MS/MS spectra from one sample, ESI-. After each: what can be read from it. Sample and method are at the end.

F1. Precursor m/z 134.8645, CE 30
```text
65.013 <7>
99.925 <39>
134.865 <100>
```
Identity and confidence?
Reads as inorganic or metal-containing ion. A better scan would help confirm this. (p = 0.73) The spectrum may be mixed. Retention 664 s.

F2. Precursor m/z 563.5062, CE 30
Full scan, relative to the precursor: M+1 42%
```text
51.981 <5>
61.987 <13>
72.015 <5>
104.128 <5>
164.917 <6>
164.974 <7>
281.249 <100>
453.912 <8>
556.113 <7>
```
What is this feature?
Best ion formula, uncertain: C36H67O4-. (p = 0.74). Retention 672 s.
Annotated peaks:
m/z 281.249 C18H33O2-

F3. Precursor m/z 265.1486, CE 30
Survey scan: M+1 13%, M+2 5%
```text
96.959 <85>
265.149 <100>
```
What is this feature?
Likely formula C12H26O4S ([M-H]-, ion C12H25O4S-). (p = 0.78). Retention 707 s.
Annotated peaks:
m/z 265.149 C12H25O4S- (precursor)
m/z 96.959 HO4S-
Ranked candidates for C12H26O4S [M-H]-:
Dodecyl sulfate, CCCCCCCCCCCCOS(=O)(=O)O: 0.30
dodecan-5-yl hydrogen sulfate, CCCCCCCC(CCCC)OS(=O)(=O)O: 0.05
dodecan-4-yl hydrogen sulfate, CCCCCCCCC(CCC)OS(=O)(=O)O: 0.05
2-butyloctyl hydrogen sulfate, CCCCCCC(CCCC)COS(=O)(=O)O: 0.04
something else: 0.56

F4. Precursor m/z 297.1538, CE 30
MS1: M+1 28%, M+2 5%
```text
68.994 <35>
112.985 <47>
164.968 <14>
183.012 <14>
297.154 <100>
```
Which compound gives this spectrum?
Best ion formula, uncertain: C16H25O3S-. This spectrum alone may not be enough to confirm it. Retention 711 s.

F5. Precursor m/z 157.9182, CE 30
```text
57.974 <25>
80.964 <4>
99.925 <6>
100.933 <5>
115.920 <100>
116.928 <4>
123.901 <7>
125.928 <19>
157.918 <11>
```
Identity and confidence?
Reads as inorganic or metal-containing ion. (p = 0.80) The spectrum may be mixed. Retention 731 s.

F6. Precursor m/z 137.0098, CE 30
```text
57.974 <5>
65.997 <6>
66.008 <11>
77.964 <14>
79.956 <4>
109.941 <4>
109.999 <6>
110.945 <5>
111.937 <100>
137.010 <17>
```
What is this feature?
Reads as inorganic or metal-containing ion. (p = 0.80) The spectrum may be mixed. Retention 781 s.

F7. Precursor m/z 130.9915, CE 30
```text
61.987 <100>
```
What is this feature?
Reads as inorganic or metal-containing ion. A better scan would help confirm this. (p = 0.69). Retention 802 s.

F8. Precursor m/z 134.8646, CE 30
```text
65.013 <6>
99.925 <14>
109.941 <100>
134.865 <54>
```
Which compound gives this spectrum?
Reads as inorganic or metal-containing ion. (p = 0.80) The spectrum may be mixed. Retention 843 s.

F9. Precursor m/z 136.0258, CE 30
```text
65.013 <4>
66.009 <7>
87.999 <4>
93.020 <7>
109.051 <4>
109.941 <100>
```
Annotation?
Likely formula C4H3N5O ([M-H]-, ion C4H2N5O-). Some main peaks are unassigned, so the spectrum may be mixed. The spectrum may be mixed. Retention 884 s.

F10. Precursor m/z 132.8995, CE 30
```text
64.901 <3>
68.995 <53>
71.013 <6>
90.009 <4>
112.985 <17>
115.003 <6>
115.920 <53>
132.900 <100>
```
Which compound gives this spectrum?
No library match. No formula scored well. The spectrum may be mixed. Retention 921 s.

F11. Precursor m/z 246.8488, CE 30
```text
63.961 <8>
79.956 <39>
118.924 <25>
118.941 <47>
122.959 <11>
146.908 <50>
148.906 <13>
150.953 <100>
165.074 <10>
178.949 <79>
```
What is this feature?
Reads as inorganic or metal-containing ion. (p = 0.65) The spectrum may be mixed. Retention 931 s.

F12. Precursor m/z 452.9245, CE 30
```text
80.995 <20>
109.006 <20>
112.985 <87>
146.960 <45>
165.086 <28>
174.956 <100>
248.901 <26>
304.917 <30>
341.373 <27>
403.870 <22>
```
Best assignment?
Reads as inorganic or metal-containing ion. (p = 0.65) The spectrum may be mixed. Retention 933 s.

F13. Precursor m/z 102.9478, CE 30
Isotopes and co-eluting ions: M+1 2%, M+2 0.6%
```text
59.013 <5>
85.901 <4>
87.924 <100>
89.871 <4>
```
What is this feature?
Reads as inorganic or metal-containing ion. (p = 0.65). Retention 935 s.

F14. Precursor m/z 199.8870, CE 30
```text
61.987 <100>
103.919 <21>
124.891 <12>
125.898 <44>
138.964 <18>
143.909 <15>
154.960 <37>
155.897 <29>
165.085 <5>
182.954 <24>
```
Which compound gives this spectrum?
Reads as inorganic or metal-containing ion. (p = 0.80). Retention 945 s.

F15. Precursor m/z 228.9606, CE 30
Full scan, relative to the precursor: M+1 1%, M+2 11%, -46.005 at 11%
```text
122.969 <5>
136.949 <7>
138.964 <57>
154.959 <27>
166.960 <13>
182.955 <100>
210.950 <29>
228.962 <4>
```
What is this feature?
Reads as inorganic or metal-containing ion. (p = 0.80). Retention 945 s.

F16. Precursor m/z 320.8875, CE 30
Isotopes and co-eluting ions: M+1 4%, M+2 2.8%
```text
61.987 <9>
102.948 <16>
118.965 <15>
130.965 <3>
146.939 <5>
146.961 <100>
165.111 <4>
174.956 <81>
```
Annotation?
Reads as inorganic or metal-containing ion. (p = 0.80). Retention 1019 s.

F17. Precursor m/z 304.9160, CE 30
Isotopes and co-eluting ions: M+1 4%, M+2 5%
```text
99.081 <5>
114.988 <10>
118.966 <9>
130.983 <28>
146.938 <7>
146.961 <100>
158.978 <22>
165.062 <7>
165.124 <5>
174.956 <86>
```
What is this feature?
Reads as inorganic or metal-containing ion. (p = 0.80). Retention 1075 s.

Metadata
Organism: Homo sapiens
Acquired on: Thermo Q Exactive Orbitrap
Material: cultured cells
Treatment: normoxia (control)
Method: negative mode, reversed phase
Time: 24 h
Strain: T24 bladder cancer cell line
Sample: sample source: T24 cells
Project: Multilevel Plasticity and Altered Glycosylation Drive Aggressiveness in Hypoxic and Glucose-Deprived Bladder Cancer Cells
